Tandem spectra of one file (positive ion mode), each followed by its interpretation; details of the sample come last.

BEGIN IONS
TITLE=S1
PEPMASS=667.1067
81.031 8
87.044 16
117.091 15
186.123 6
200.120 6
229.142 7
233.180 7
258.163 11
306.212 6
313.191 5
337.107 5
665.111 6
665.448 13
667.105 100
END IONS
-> Likely inorganic or metal-containing ion. This scan alone may not settle the call. Estimated probability 0.78. Observed at 10.1 min.

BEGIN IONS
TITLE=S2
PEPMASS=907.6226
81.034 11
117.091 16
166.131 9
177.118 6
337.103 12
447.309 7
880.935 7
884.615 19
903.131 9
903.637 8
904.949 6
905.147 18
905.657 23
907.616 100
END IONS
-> Low-mass fragments fit 117.091 C6H13O2+, 81.034 C5H5O+. Observed at 10.1 min.

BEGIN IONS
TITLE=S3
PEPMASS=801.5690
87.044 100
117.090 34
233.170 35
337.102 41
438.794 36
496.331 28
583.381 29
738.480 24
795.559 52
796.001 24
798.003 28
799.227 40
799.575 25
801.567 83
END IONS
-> Low-mass fragments fit 87.044 C4H7O2+. Observed at 10.2 min.

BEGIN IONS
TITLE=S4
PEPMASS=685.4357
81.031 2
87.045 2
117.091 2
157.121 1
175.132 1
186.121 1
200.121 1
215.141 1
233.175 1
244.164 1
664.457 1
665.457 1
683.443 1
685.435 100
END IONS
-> Ion formula probably C42H63NaO4P+. Another ion of the same compound would help confirm this. Observed at 10.2 min.

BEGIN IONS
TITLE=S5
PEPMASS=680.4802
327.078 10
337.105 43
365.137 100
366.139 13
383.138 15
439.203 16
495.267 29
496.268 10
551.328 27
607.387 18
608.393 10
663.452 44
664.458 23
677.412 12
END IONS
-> Ion formula probably C42H67NO4P+. Observed at 10.2 min.

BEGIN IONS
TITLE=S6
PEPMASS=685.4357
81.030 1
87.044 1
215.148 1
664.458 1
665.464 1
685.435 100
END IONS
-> Ion formula probably C42H63NaO4P+. Another ion of the same compound would help confirm this. Observed at 10.3 min.

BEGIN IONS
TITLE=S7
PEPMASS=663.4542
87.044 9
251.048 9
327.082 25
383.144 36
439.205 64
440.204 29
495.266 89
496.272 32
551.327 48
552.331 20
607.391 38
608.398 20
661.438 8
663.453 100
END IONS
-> Likely Tris(2,4-di-tert-butylphenyl)phosphate, CC(C)(C)c1ccc(OP(=O)(Oc2ccc(C(C)(C)C)cc2C(C)(C)C)Oc2ccc(C(C)(C)C)cc2C(C)(C)C)c(C(C)(C)C)c1 (C42H63O4P, [M+H]+). Likely class: Organic phosphoric acids and derivatives. Estimated probability 0.81. Observed at 10.3 min.
Ranked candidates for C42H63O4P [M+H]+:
  Tris(2,4-di-tert-butylphenyl)phosphate, CC(C)(C)c1ccc(OP(=O)(Oc2ccc(C(C)(C)C)cc2C(C)(C)C)Oc2ccc(C(C)(C)C)cc2C(C)(C)C)c(C(C)(C)C)c1 (0.81)
  something else (0.19)
Peaks:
  m/z 663.453 C42H64O4P+ (precursor)
  m/z 608.398 C38H57O4P+•
  m/z 607.391 C38H56O4P+ loss of C4H8
  m/z 551.327 C34H48O4P+
  m/z 495.266 C30H40O4P+

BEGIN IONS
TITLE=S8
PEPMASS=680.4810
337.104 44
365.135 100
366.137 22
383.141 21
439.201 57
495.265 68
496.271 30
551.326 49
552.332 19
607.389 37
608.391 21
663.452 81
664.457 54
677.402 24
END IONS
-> Ion formula probably C42H67NO4P+. Estimated probability 0.87. Observed at 10.3 min.
Peaks:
  m/z 664.457 C42H65O4P+•
  m/z 663.452 C42H64O4P+ loss of NH3
  m/z 607.389 C38H56O4P+ loss of C4H11N
  m/z 551.326 C34H48O4P+
  m/z 495.265 C30H40O4P+
  m/z 439.201 C26H32O4P+
  m/z 383.141 C22H24O4P+

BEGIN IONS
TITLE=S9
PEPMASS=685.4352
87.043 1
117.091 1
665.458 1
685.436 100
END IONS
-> Ion formula probably C42H63NaO4P+. Another ion of the same compound would help confirm this. Observed at 10.3 min.

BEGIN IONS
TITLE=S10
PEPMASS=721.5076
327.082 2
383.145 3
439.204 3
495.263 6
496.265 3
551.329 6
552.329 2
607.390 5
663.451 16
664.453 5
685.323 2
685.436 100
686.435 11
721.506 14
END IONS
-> Ion formula probably C44H70N2O4P+. Another ion of the same compound would help confirm this. Much of the strong signal is not assigned to this ion. Observed at 10.3 min.

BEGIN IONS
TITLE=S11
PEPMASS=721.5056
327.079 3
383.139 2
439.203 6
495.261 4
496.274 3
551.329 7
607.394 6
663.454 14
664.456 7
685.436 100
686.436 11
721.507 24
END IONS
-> Ion formula probably C44H70N2O4P+. Another ion of the same compound would help confirm this. Much of the strong signal is not assigned to this ion. Observed at 10.3 min.

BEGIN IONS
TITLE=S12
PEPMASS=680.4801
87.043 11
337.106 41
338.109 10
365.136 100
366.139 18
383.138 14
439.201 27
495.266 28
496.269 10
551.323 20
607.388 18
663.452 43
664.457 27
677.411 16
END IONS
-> Ion formula probably C42H67NO4P+. Observed at 10.3 min.

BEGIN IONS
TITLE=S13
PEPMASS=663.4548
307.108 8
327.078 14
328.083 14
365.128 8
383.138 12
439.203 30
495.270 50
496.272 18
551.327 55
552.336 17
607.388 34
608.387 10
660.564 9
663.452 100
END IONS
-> Likely Tris(2,4-di-tert-butylphenyl)phosphate, CC(C)(C)c1ccc(OP(=O)(Oc2ccc(C(C)(C)C)cc2C(C)(C)C)Oc2ccc(C(C)(C)C)cc2C(C)(C)C)c(C(C)(C)C)c1 (C42H63O4P, [M+H]+). Estimated probability 0.79. Observed at 10.3 min.
Ranked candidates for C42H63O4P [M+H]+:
  Tris(2,4-di-tert-butylphenyl)phosphate, CC(C)(C)c1ccc(OP(=O)(Oc2ccc(C(C)(C)C)cc2C(C)(C)C)Oc2ccc(C(C)(C)C)cc2C(C)(C)C)c(C(C)(C)C)c1 (0.79)
  something else (0.21)
Peaks:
  m/z 663.452 C42H64O4P+ (precursor)
  m/z 607.388 C38H56O4P+ loss of C4H8
  m/z 552.336 C34H49O4P+•
  m/z 551.327 C34H48O4P+
  m/z 439.203 C26H32O4P+
  m/z 383.138 C22H24O4P+
  m/z 365.128 C22H22O3P+
  m/z 327.078 C18H16O4P+
  m/z 307.108 C16H20O4P+

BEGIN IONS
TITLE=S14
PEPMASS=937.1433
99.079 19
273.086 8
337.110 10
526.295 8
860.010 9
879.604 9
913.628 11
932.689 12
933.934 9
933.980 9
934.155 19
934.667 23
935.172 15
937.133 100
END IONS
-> No confident match or formula. Observed at 10.4 min.

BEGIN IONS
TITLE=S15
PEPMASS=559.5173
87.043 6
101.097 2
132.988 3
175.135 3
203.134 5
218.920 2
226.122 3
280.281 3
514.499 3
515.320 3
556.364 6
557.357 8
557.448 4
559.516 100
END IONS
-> Ion formula C34H68N2NaO2+; adduct and structure open. Another ion of the same compound would help confirm this. Observed at 10.4 min.

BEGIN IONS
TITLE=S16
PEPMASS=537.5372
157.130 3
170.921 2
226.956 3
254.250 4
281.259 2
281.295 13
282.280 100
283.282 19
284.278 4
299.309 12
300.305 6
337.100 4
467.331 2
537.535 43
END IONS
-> [M+H]+ of C34H68N2O2; a weak lead is N-[2-(hexadecanoylamino)ethyl]hexadecanamide, CCCCCCCCCCCCCCCC(=O)NCCNC(=O)CCCCCCCCCCCCCCC or something close to it. This scan alone may not settle the call. Estimated probability 0.69. Observed at 10.4 min.
Ranked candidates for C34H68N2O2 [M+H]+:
  N-[2-(hexadecanoylamino)ethyl]hexadecanamide, CCCCCCCCCCCCCCCC(=O)NCCNC(=O)CCCCCCCCCCCCCCC (0.69)
  something else (0.31)
Peaks:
  m/z 537.535 C34H69N2O2+ (precursor)
  m/z 282.280 C18H36NO+
  m/z 281.295 C18H37N2+

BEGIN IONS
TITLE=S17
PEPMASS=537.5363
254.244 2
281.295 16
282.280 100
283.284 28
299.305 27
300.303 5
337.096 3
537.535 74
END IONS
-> [M+H]+ of C34H68N2O2; a weak lead is N-[2-(hexadecanoylamino)ethyl]hexadecanamide, CCCCCCCCCCCCCCCC(=O)NCCNC(=O)CCCCCCCCCCCCCCC or something close to it. Estimated probability 0.67. Observed at 10.4 min.
Ranked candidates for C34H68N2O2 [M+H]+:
  N-[2-(hexadecanoylamino)ethyl]hexadecanamide, CCCCCCCCCCCCCCCC(=O)NCCNC(=O)CCCCCCCCCCCCCCC (0.67)
  something else (0.33)
Peaks:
  m/z 537.535 C34H69N2O2+ (precursor)
  m/z 299.305 C18H39N2O+
  m/z 282.280 C18H36NO+
  m/z 281.295 C18H37N2+

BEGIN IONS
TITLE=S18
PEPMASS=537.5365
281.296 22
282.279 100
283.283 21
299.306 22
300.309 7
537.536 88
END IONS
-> [M+H]+ of C34H68N2O2; a weak lead is N-[2-(hexadecanoylamino)ethyl]hexadecanamide, CCCCCCCCCCCCCCCC(=O)NCCNC(=O)CCCCCCCCCCCCCCC or something close to it. Likely class: Fatty Acyls. Estimated probability 0.68. Observed at 10.4 min.
Ranked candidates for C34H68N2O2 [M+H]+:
  N-[2-(hexadecanoylamino)ethyl]hexadecanamide, CCCCCCCCCCCCCCCC(=O)NCCNC(=O)CCCCCCCCCCCCCCC (0.68)
  something else (0.32)
Peaks:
  m/z 537.536 C34H69N2O2+ (precursor)
  m/z 299.306 C18H39N2O+
  m/z 282.279 C18H36NO+
  m/z 281.296 C18H37N2+

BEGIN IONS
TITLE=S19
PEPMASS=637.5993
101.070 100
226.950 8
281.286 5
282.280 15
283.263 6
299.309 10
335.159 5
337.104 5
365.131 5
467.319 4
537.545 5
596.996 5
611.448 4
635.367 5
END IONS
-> Likely inorganic or metal-containing ion. This scan alone may not settle the call. Estimated probability 0.78. Observed at 10.5 min.

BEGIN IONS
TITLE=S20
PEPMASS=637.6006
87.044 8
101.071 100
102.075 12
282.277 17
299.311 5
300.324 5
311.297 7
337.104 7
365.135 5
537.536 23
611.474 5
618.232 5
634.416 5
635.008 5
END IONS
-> Likely inorganic or metal-containing ion. This scan alone may not settle the call. Estimated probability 0.78. Observed at 10.5 min.

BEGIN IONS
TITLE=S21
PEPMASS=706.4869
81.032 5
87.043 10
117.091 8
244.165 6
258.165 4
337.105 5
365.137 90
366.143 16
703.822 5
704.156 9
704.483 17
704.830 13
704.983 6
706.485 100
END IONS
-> Low-mass fragments fit 117.091 C6H13O2+, 87.043 C4H7O2+. Observed at 10.6 min.

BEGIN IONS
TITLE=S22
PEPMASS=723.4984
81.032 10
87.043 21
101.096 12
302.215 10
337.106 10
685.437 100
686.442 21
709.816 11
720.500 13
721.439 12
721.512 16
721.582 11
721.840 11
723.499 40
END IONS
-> Low-mass fragments fit 101.096 C6H13O+, 87.043 C4H7O2+. Observed at 10.6 min.

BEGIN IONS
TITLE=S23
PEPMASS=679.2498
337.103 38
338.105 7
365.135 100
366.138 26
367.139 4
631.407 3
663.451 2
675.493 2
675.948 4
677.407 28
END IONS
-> Formula candidates: C35H39N2O12+ (56% of fragment height). Observed at 10.6 min.

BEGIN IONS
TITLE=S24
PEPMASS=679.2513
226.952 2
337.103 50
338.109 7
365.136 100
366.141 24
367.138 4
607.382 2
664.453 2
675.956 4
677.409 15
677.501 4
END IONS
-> Formula candidates: C33H44O13P+ (63% of fragment height). Observed at 10.7 min.

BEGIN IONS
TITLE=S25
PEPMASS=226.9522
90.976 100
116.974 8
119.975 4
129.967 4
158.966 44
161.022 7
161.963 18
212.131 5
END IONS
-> Likely inorganic or metal-containing ion. Estimated probability 0.65. Observed at 10.7 min.

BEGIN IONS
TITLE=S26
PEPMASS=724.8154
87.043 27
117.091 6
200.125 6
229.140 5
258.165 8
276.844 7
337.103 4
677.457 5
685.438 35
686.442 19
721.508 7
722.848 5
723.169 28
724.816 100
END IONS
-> Low-mass fragments fit 117.091 C6H13O2+, 87.043 C4H7O2+. Observed at 10.7 min.

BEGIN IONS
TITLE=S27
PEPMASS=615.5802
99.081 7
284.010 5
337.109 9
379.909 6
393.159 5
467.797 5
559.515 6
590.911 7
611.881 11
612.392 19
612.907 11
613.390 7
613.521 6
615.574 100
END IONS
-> Neutral losses: C4H8 to 559.515. Low-mass fragments fit 99.081 C6H11O+. Observed at 10.8 min.

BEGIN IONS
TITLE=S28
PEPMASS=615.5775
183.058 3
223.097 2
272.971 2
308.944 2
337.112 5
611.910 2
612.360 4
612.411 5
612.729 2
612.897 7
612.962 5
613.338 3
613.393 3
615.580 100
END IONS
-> Ion formula probably C38H76N2NaO2+. Another ion of the same compound would help confirm this. Observed at 10.8 min.

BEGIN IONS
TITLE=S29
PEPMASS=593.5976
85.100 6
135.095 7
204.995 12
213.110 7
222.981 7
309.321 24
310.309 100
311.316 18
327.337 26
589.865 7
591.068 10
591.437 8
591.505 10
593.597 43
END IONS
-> Likely formula C38H76N2O2 ([M+H]+, ion C38H77N2O2+). Likely class: Fatty Acyls. Estimated probability 0.80. Observed at 10.8 min.
Ranked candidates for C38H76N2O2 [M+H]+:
  CCCCCCCCCCCCCCCCCC(=O)NCCNC(=O)CCCCCCCCCCCCCCCCC (0.48)
  CC(C)CCCCCCCCCCCCCCC(=O)NCCNC(=O)CCCCCCCCCCCCCCC(C)C (0.09)
  something else (0.43)
Peaks:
  m/z 593.597 C38H77N2O2+ (precursor)
  m/z 327.337 C20H43N2O+
  m/z 310.309 C20H40NO+

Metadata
Mass spectrometer: maXis
Run type: blank
Title: Danone fermentation study
Repository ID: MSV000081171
